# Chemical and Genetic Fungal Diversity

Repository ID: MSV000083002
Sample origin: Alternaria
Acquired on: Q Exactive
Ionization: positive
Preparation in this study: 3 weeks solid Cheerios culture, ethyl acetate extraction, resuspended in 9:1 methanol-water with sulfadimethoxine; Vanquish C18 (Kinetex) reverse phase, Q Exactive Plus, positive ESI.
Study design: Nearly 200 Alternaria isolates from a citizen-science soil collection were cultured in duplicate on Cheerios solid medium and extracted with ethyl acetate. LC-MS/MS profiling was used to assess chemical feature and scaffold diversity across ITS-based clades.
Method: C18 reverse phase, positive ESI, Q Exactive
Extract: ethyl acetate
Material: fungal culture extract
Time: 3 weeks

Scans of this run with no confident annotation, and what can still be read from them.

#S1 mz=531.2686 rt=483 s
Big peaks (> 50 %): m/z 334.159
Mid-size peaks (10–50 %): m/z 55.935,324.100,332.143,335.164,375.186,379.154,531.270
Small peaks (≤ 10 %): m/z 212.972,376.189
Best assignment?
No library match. No formula scored well.

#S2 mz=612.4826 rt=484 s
Big peaks (> 50 %): m/z 368.352 [C23H46NO2+]
Mid-size peaks (10–50 %): m/z 81.070 [C6H9+],102.091 [C5H12NO+],123.117 [C9H15+],145.050 [C6H9O4+],311.295 [C20H39O2+],369.355,612.480 [C35H66NO7+ (precursor)]
Small peaks (≤ 10 %): m/z 60.045 [C2H6NO+],84.081 [C5H10N+]
Which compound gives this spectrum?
Best ion formula, uncertain: C35H66NO7+. (p = 0.62).
Possible structures for C35H65NO7 [M+H]+ (probability): CCCCCCCCCCCCCCCCCC(=O)OCCN1C(C)(C)CC(OC(=O)CCC(=O)OCCO)CC1(C)C (in silico): 0.20; something else: 0.80

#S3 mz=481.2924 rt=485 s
Big peaks (> 50 %): m/z 481.292 [C28H42NaO5+ (precursor)]
Mid-size peaks (10–50 %): m/z 355.224 [C21H32NaO3+]
Small peaks (≤ 10 %): m/z 327.159 [C20H23O4+],356.227,396.251,439.320
Annotation?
C28H42NaO5+; most likely C28H42O5 as [M+Na]+. No structure assigned. Class: Prenol lipids. (p = 0.83).
Possible structures for C28H42O5 [M+Na]+ (probability): Chaxine B, CC(C)C(C)C=CC(C)C1CCC2C(=CC(=O)OC3(C)CCC(O)CC3=O)C(=O)CCC21C: 0.30; CC(C)C(C)C=CC(C)C1CCC2C(=CC(=O)OC3CCC(C)(O)C(=O)C3)C(=O)CCC21C: 0.05; something else: 0.65

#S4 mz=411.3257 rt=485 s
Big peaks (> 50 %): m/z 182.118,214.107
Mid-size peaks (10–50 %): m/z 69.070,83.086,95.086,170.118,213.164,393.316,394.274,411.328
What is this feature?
Composition C28H43O2+; not identified further. This scan alone may not settle the call. Some main peaks are unassigned, so the spectrum may be mixed.

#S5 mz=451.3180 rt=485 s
Big peaks (> 50 %): m/z 451.319 [C28H44NaO3+ (precursor)]
Mid-size peaks (10–50 %): m/z 89.060
Small peaks (≤ 10 %): m/z 57.070 [C4H9+],71.086 [C5H11+],81.070 [C6H9+],133.086,149.058 [C7H10NaO2+],150.065,311.294 [C20H39O2+],324.242 [C21H33NaO+•]
What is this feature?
C28H44NaO3+; most likely C28H44O3 as [M+Na]+. No structure assigned. (p = 0.78)

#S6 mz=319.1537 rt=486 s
Big peaks (> 50 %): m/z 278.175,319.154 [C18H23O5+ (precursor)]
Mid-size peaks (10–50 %): m/z 95.049 [C6H7O+],107.086 [C8H11+],153.018 [C7H5O4+],155.034 [C7H7O4+],179.107 [C11H15O2+],207.065 [C11H11O4+],301.143 [C18H21O4+]
Small peaks (≤ 10 %): m/z 223.096 [C12H15O4+]
Identity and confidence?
C18H23O5+; most likely C18H22O5 as [M+H]+. No structure assigned. (p = 0.85)

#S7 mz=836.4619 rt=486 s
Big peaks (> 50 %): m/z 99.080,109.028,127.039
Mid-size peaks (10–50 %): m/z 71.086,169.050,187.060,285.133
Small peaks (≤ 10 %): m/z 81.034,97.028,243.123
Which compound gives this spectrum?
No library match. No formula scored well. By mass alone: 169.050 C8H9O4+, 127.039 C6H7O3+, 109.028 C6H5O2+, 99.080 C6H11O+, 97.028 C5H5O2+, 81.034 C5H5O+, 71.086 C5H11+.

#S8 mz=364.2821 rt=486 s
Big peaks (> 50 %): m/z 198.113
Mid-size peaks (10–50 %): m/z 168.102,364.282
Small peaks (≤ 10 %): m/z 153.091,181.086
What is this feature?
C20H39NNaO3+; most likely C20H39NO3 as [M+Na]+. No structure assigned.

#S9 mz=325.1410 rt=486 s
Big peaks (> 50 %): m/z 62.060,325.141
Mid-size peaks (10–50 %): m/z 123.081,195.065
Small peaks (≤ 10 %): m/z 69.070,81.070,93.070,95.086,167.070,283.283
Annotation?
Composition C18H22NaO4+; not identified further. Another ion of the same compound would help confirm this.

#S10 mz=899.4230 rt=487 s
Big peaks (> 50 %): m/z 899.423 [C42H68NaO19+ (precursor)]
Mid-size peaks (10–50 %): m/z 71.086 [C5H11+],81.034 [C5H5O+],99.081 [C6H11O+],109.028 [C6H5O2+],127.039 [C6H7O3+],465.132,609.261 [C23H45O18+],680.311
Small peaks (≤ 10 %): m/z 839.401 [C40H64NaO17+]
What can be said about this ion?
Best ion formula, uncertain: C42H68NaO19+. (p = 0.51)

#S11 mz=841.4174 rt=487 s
Big peaks (> 50 %): m/z 841.417 [C40H66NaO17+ (precursor)]
Mid-size peaks (10–50 %): m/z 71.086 [C5H11+],99.081 [C6H11O+],109.029 [C6H5O2+],127.039 [C6H7O3+]
Small peaks (≤ 10 %): m/z 69.034 [C4H5O+],81.034 [C5H5O+],97.029 [C5H5O2+],725.335 [C34H54NaO15+],781.397 [C38H62NaO15+]
Identity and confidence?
Best ion formula, uncertain: C40H66NaO17+. (p = 0.64)

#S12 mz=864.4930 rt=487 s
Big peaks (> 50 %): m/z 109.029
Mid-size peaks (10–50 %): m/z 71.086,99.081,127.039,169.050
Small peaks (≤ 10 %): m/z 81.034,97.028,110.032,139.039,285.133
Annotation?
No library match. No formula scored well. By mass alone: 169.050 C8H9O4+, 139.039 C7H7O3+, 127.039 C6H7O3+, 109.029 C6H5O2+, 99.081 C6H11O+, 97.028 C5H5O2+, 81.034 C5H5O+, 71.086 C5H11+.

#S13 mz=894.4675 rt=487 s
Big peaks (> 50 %): m/z 109.029 [C6H5O2+]
Mid-size peaks (10–50 %): m/z 71.086 [C5H11+],97.065 [C6H9O+],99.081 [C6H11O+],127.039 [C6H7O3+],169.050 [C8H9O4+],285.133 [C14H21O6+]
Small peaks (≤ 10 %): m/z 81.034 [C5H5O+],97.029 [C5H5O2+],139.039 [C7H7O3+]
Identity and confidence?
Best ion formula, uncertain: C42H72NO19+. (p = 0.55)

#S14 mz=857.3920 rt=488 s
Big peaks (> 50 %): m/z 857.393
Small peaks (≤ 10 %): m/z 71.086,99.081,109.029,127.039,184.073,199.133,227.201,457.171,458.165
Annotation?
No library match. No formula scored well. By mass alone: 127.039 C6H7O3+, 109.029 C6H5O2+, 99.081 C6H11O+, 71.086 C5H11+.

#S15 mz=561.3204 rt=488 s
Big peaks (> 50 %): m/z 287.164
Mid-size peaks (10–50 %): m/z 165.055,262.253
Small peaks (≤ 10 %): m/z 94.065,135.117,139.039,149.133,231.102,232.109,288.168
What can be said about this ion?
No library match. Candidate ion formulas, none certain: C27H49N2O8S+ 0.30. By mass alone: 149.133 C11H17+, 139.039 C7H7O3+, 135.117 C10H15+, 94.065 C6H8N+.

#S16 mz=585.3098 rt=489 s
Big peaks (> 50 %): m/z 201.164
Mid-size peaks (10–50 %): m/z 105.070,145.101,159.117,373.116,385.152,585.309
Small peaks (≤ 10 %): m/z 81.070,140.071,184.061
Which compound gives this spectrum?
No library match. No formula scored well. By mass alone: 159.117 C12H15+, 145.101 C11H13+, 140.071 C7H10NO2+, 105.070 C8H9+, 81.070 C6H9+.

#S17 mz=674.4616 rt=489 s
Big peaks (> 50 %): m/z 267.123 [C14H19O5+],323.185 [C18H27O5+]
Mid-size peaks (10–50 %): m/z 149.060 [C9H9O2+],163.112 [C11H15O+],219.174 [C15H23O+ from *Cc1cc(C(C)(C)C)c(O)c(C(C)(C)C)c1],415.175,433.186 [C23H29O8+],471.238,489.248 [C27H37O8+],527.301
What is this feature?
Likely CC(C)(C)c1cc(CCC(=O)OCC(CO)(CO)COC(=O)CCc2cc(C(C)(C)C)c(O)c(C(C)(C)C)c2)cc(C(C)(C)C)c1O (C39H60O8, [M+NH4]+). Class: Benzene and substituted derivatives. (p = 0.76).
Possible structures for C39H60O8 [M+NH4]+ (probability): CC(C)(C)c1cc(CCC(=O)OCC(CO)(CO)COC(=O)CCc2cc(C(C)(C)C)c(O)c(C(C)(C)C)c2)cc(C(C)(C)C)c1O: 0.76; something else: 0.24

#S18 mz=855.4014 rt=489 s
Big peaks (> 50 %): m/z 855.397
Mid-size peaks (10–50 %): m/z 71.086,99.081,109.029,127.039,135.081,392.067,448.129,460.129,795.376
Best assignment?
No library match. No formula scored well. By mass alone: 135.081 C9H11O+, 127.039 C6H7O3+, 109.029 C6H5O2+, 99.081 C6H11O+, 71.086 C5H11+.

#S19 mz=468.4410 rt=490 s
Big peaks (> 50 %): m/z 368.352 [C23H46NO2+],468.441 [C29H58NO3+ (precursor)]
Mid-size peaks (10–50 %): m/z 62.060 [C2H8NO+],102.091 [C5H12NO+],311.294 [C20H39O2+],328.321 [C20H42NO2+]
Small peaks (≤ 10 %): m/z 85.065 [C5H9O+],312.298,369.355,422.160
Which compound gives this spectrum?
Likely CCCCCCCCCCCCCCCCCC(=O)OCCN1C(C)(C)CC(O)CC1(C)C or a close isomer (C29H57NO3, [M+H]+). (p = 0.70).
Possible structures for C29H57NO3 [M+H]+ (probability): CCCCCCCCCCCCCCCCCC(=O)OCCN1C(C)(C)CC(O)CC1(C)C: 0.70; something else: 0.30

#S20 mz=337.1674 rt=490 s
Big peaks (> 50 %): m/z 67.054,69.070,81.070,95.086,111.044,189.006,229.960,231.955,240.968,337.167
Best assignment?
Probably not a sample metabolite as such: nickel adduct ion, NiC18H31O2+. This scan alone may not settle the call. (p = 0.93)

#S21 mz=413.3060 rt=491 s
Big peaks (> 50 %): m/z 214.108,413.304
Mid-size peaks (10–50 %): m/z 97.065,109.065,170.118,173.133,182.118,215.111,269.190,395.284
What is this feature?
Best ion formula, uncertain: C27H41O3+.

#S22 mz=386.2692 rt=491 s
Big peaks (> 50 %): m/z 214.107,368.259 [C24H34NO2+],386.269 [C24H36NO3+ (precursor)]
Mid-size peaks (10–50 %): m/z 170.118 [C9H16NO2+],173.133 [C13H17+],175.148 [C13H19+],187.148 [C14H19+],191.180 [C14H23+],196.097 [C10H14NO3+],196.133 [C11H18NO2+]
What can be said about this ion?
C24H36NO3+; most likely C24H35NO3 as [M+H]+. No structure assigned. (p = 0.91)

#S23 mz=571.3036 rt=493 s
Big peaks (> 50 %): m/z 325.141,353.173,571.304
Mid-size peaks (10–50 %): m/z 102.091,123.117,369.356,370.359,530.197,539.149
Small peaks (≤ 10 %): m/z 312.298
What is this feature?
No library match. No formula scored well. By mass alone: 123.117 C9H15+, 102.091 C5H12NO+.

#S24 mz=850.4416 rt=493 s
Big peaks (> 50 %): m/z 99.081 [C6H11O+],109.029 [C6H5O2+]
Mid-size peaks (10–50 %): m/z 71.049 [C4H7O+],71.086 [C5H11+],127.039 [C6H7O3+],169.050 [C8H9O4+]
Small peaks (≤ 10 %): m/z 81.034 [C5H5O+],97.028 [C5H5O2+],257.102 [C12H17O6+],285.133 [C14H21O6+]
Best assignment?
Best ion formula, uncertain: C40H68NO18+. (p = 0.58)

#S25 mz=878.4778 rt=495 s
Big peaks (> 50 %): m/z 99.080 [C6H11O+]
Mid-size peaks (10–50 %): m/z 71.086 [C5H11+],109.028 [C6H5O2+],127.039 [C6H7O3+],285.133 [C14H21O6+]
Small peaks (≤ 10 %): m/z 81.034,81.070,100.084,681.314
Annotation?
Best ion formula, uncertain: C42H72NO18+. (p = 0.57)

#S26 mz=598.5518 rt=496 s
Big peaks (> 50 %): m/z 200.165 [C11H22NO2+],598.552 [C35H72N3O4+ (precursor)]
Small peaks (≤ 10 %): m/z 72.081,98.060,182.154 [C11H20NO+],201.168,382.368 [C24H48NO2+],567.272
Annotation?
Best ion formula, uncertain: C35H72N3O4+. (p = 0.50)

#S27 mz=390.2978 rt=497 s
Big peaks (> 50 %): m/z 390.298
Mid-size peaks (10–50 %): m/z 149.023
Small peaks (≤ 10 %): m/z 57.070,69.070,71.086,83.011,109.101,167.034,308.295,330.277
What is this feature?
Best ion formula, uncertain: C22H41NNaO3+.

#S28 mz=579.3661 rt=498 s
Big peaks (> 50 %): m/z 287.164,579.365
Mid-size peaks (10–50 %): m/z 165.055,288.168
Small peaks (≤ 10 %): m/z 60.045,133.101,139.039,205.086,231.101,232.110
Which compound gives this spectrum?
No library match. No formula scored well. By mass alone: 139.039 C7H7O3+, 133.101 C10H13+, 60.045 C2H6NO+.

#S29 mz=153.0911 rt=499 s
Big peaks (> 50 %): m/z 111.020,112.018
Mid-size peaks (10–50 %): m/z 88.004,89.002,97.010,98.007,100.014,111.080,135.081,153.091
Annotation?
Composition C9H13O2+; not identified further. This scan alone may not settle the call. Some main peaks are unassigned, so the spectrum may be mixed.

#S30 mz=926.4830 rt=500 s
Big peaks (> 50 %): m/z 135.080 [C9H11O+],191.107 [C12H15O2+]
Mid-size peaks (10–50 %): m/z 107.049 [C7H7O+],173.096 [C12H13O+],325.180 [C21H25O3+]
Small peaks (≤ 10 %): m/z 133.065 [C9H9O+],147.080 [C10H11O+],161.096 [C11H13O+],419.222 [C27H31O4+],528.192
What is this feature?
Tentatively CC(C)(c1ccc(OCC(O)COc2ccc(C(C)(C)c3ccc(OCC4CO4)cc3)cc2)cc1)c1ccc(OCC(O)COc2ccc(C(C)(C)c3ccc(OCC4CO4)cc3)cc2)cc1 (C57H64O10, [M+NH4]+). Class: Benzene and substituted derivatives. (p = 0.65).
Possible structures for C57H64O10 [M+NH4]+ (probability): CC(C)(c1ccc(OCC(O)COc2ccc(C(C)(C)c3ccc(OCC4CO4)cc3)cc2)cc1)c1ccc(OCC(O)COc2ccc(C(C)(C)c3ccc(OCC4CO4)cc3)cc2)cc1: 0.65; something else: 0.35
